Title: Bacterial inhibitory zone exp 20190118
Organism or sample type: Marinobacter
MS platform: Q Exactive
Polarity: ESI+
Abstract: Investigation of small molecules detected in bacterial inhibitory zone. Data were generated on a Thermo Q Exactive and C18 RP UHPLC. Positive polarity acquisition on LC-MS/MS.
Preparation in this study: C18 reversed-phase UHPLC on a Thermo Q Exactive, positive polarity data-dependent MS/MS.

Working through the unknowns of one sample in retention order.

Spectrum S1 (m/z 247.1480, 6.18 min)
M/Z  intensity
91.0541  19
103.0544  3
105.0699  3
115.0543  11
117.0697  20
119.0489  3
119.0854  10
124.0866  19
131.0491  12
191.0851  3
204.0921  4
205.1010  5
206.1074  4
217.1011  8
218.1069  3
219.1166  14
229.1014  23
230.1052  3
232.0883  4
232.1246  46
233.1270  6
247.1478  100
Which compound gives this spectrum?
Neutral losses: C2H4 to 219.1166, C3H6 to 205.1010. By mass alone: 117.0697 C9H9+, 115.0543 C9H7+, 103.0544 C8H7+, 91.0541 C7H7+. Often a marker: 91.0541 (benzyl or tropylium); isomers are possible. No formula scored well. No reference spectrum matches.

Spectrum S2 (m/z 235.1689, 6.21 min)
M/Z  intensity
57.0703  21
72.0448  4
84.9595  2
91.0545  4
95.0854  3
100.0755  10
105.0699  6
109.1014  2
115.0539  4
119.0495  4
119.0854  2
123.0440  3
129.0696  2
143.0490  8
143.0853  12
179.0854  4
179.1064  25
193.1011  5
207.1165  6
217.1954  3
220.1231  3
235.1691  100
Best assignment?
Likely formula C15H22O2 ([M+H]+, ion C15H23O2+). Confidence 0.83.
Assigned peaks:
- 235.1691 C15H23O2+ precursor
- 179.1064 C11H15O2+ loss of C4H8
- 129.0696 C10H9+ loss of C5H14O2
- 123.0440 C7H7O2+ loss of C8H16
- 119.0854 C9H11+ loss of C6H12O2
- 119.0495 C8H7O+ loss of C7H16O
- 115.0539 C9H7+ loss of C6H16O2
- 109.1014 C8H13+ loss of C7H10O2
- 105.0699 C8H9+ loss of C7H14O2
- 95.0854 C7H11+ loss of C8H12O2
- 91.0545 C7H7+ loss of C8H16O2
- 57.0703 C4H9+ loss of C11H14O2
Possible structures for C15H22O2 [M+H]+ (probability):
- Petasol, C=C(C)C1CC2(C)C(=CC1=O)CCC(O)C2C (22%)
- not listed (78%)

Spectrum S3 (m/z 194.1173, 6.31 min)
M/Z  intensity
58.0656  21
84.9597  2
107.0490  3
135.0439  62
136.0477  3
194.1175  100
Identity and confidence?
Tentatively (4-carboxyphenyl)methyl-trimethylazanium, C[N+](C)(C)Cc1ccc(C(=O)O)cc1 (C11H16NO2, [M]+). Confidence 0.58.
Assigned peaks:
- 194.1175 C11H16NO2+ precursor
- 135.0439 C8H7O2+ loss of C3H9N
- 107.0490 C7H7O+ loss of C4H9NO
- 58.0656 C3H8N+ loss of C8H8O2
Possible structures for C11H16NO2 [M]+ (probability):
- (4-carboxyphenyl)methyl-trimethylazanium, C[N+](C)(C)Cc1ccc(C(=O)O)cc1 (58%)
- (3-carboxyphenyl)methyl-trimethylazanium, C[N+](C)(C)Cc1cccc(C(=O)O)c1 (6%)
- not listed (36%)

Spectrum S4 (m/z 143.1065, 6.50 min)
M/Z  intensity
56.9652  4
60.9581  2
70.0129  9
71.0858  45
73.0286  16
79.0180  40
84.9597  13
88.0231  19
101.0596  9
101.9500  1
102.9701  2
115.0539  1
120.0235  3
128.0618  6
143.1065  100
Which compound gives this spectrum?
Composition C8H15O2+; not identified further.

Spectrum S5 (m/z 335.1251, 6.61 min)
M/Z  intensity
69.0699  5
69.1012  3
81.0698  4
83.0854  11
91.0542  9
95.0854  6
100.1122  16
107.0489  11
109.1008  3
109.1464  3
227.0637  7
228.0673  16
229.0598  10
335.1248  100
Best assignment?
By mass alone: 109.1008 C8H13+, 107.0489 C7H7O+, 100.1122 C6H14N+, 95.0854 C7H11+, 91.0542 C7H7+, 83.0854 C6H11+, 81.0698 C6H9+, 69.0699 C5H9+. Often a marker: 91.0542 (benzyl or tropylium); isomers are possible. No formula scored well. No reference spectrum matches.

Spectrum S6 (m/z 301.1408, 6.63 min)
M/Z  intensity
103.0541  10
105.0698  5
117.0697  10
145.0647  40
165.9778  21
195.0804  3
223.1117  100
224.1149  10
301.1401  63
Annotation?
By mass alone: 117.0697 C9H9+, 103.0541 C8H7+. No formula scored well. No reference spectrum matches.

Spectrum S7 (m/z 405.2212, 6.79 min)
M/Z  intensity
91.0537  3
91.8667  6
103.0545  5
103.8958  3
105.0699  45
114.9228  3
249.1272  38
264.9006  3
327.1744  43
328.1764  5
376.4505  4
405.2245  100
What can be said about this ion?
Neutral losses: C6H6 to 327.1744. Tentative formulas, best first: C30H29O+ (score 0.74, explains 66%). If C30H29O+: fragments: 327.1744 C24H23O+, 249.1272 C18H17O+, 105.0699 C8H9+, 103.0545 C8H7+, 91.0537 C7H7+. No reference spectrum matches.

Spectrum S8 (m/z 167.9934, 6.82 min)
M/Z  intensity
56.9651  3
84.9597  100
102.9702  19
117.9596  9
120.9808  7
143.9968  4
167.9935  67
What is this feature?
Reads as inorganic or metal-containing ion. Confidence 0.80.

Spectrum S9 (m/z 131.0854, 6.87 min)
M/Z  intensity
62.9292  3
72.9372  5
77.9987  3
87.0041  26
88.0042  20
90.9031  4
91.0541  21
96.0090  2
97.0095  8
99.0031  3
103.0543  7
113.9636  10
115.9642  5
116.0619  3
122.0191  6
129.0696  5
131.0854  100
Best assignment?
Ion formula probably C10H11+. Possibly formed in the source.

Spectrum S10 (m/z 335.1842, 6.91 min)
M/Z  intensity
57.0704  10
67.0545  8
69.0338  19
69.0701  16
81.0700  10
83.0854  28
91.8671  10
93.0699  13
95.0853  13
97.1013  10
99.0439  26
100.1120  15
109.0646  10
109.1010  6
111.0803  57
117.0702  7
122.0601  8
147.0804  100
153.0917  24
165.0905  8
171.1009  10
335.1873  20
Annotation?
By mass alone: 122.0601 C7H8NO+, 117.0702 C9H9+, 111.0803 C7H11O+, 109.1010 C8H13+, 109.0646 C7H9O+, 100.1120 C6H14N+, 99.0439 C5H7O2+, 97.1013 C7H13+, 95.0853 C7H11+, 93.0699 C7H9+, 83.0854 C6H11+, 81.0700 C6H9+, 69.0701 C5H9+, 69.0338 C4H5O+, 67.0545 C5H7+. No formula scored well. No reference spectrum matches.

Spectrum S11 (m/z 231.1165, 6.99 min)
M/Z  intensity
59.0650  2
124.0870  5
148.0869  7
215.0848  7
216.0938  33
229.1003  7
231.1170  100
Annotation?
Ion formula probably C18H15+. Confidence 0.54.
Assigned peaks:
- 231.1170 C18H15+ precursor
- 216.0938 C17H12+•
- 215.0848 C17H11+ loss of CH4

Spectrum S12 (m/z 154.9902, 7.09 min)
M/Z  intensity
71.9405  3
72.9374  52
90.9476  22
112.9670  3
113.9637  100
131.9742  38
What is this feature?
Reads as inorganic or metal-containing ion. Confidence 0.80.

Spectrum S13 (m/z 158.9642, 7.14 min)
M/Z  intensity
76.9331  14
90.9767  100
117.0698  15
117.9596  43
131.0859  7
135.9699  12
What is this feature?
Reads as inorganic or metal-containing ion. Confidence 0.80.

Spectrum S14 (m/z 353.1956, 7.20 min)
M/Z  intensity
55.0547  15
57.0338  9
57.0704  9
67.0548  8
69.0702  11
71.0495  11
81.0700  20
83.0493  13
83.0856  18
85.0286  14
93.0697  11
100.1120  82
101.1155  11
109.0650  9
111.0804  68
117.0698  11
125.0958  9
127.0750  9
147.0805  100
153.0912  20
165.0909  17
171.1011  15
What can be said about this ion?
Likely formula C19H28O6 ([M+H]+, ion C19H29O6+). Confidence 0.74.
Assigned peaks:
- 171.1011 C9H15O3+ loss of C10H14O3
- 165.0909 C10H13O2+ loss of C9H16O4
- 153.0912 C9H13O2+
- 147.0805 C10H11O+
- 127.0750 C7H11O2+
- 125.0958 C8H13O+
- 117.0698 C9H9+
- 111.0804 C7H11O+
- 109.0650 C7H9O+
- 93.0697 C7H9+
- 85.0286 C4H5O2+
- 83.0856 C6H11+
- 83.0493 C5H7O+
- 81.0700 C6H9+
- 71.0495 C4H7O+
- 69.0702 C5H9+
- 67.0548 C5H7+
- 57.0704 C4H9+
- 57.0338 C3H5O+
- 55.0547 C4H7+

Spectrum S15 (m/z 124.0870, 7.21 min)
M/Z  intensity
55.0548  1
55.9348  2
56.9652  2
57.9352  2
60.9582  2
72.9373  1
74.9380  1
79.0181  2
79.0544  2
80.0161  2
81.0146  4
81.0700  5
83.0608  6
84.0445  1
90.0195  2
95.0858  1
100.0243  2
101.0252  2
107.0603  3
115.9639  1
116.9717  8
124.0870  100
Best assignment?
Composition C6H10N3+; not identified further.

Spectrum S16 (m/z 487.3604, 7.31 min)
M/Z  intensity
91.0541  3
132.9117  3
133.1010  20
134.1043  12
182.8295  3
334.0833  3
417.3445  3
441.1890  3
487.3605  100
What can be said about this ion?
Composition C25H52NaO7+; not identified further. Another ion of the same compound would help confirm this.

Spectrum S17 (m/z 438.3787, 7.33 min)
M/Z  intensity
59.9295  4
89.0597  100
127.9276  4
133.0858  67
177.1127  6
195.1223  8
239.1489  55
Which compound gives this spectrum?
Likely formula C23H48O6 ([M+NH4]+, ion C23H52NO6+). Confidence 0.89.
Assigned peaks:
- 239.1489 C10H23O6+ loss of C13H29N
- 195.1223 C8H19O5+
Possible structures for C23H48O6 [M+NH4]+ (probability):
- 2-[2-[2-[2-(2-tridecoxyethoxy)ethoxy]ethoxy]ethoxy]ethanol, CCCCCCCCCCCCCOCCOCCOCCOCCOCCO (13%)
- CCCCCCCCCCCC(C)OCCOCCOCCOCCOCCO (in silico) (8%)
- CCCCCCCC(CCCCC)OCCOCCOCCOCCOCCO (3%)
- not listed (76%)

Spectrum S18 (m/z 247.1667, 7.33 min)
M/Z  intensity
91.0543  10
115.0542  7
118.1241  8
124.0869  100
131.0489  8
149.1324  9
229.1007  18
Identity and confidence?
Possibly a dimer of the ion at 124.0869. By mass alone: 149.1324 C11H17+, 124.0869 C6H10N3+. Tentative formulas, best first: C12H19N6+ (score 0.13, explains 66%). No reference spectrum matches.

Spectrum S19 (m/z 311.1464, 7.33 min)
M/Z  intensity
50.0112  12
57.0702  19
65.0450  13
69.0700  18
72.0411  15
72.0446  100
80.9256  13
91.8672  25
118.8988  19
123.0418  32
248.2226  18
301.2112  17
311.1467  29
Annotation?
By mass alone: 72.0446 C3H6NO+, 69.0700 C5H9+, 57.0702 C4H9+. No formula scored well. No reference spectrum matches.

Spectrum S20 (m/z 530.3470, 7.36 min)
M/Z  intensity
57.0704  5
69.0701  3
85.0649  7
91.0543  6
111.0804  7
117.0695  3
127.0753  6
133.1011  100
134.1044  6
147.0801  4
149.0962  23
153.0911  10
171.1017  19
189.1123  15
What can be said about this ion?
Likely formula C31H44O6 ([M+NH4]+, ion C31H48NO6+). Confidence 0.89.
Assigned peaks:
- 189.1123 C9H17O4+
- 171.1017 C9H15O3+
- 153.0911 C9H13O2+
- 149.0962 C10H13O+
- 133.1011 C10H13+
- 127.0753 C7H11O2+
- 111.0804 C7H11O+
- 91.0543 C7H7+
- 85.0649 C5H9O+
- 57.0704 C4H9+

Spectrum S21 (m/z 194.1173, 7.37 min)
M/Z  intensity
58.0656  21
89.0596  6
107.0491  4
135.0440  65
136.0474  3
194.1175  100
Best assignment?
Tentatively (4-carboxyphenyl)methyl-trimethylazanium, C[N+](C)(C)Cc1ccc(C(=O)O)cc1 (C11H16NO2, [M]+). Confidence 0.57.
Assigned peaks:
- 194.1175 C11H16NO2+ precursor
- 135.0440 C8H7O2+ loss of C3H9N
- 107.0491 C7H7O+ loss of C4H9NO
- 58.0656 C3H8N+ loss of C8H8O2
Possible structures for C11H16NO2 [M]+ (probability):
- (4-carboxyphenyl)methyl-trimethylazanium, C[N+](C)(C)Cc1ccc(C(=O)O)cc1 (57%)
- (3-carboxyphenyl)methyl-trimethylazanium, C[N+](C)(C)Cc1cccc(C(=O)O)c1 (6%)
- not listed (37%)

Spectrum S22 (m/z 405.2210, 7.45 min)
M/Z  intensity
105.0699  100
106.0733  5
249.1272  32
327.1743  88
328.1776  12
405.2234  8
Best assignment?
Ion formula probably C30H29O+. Confidence 0.67.
Assigned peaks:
- 405.2234 C30H29O+ precursor
- 327.1743 C24H23O+ loss of C6H6
- 249.1272 C18H17O+ loss of C12H12
- 105.0699 C8H9+
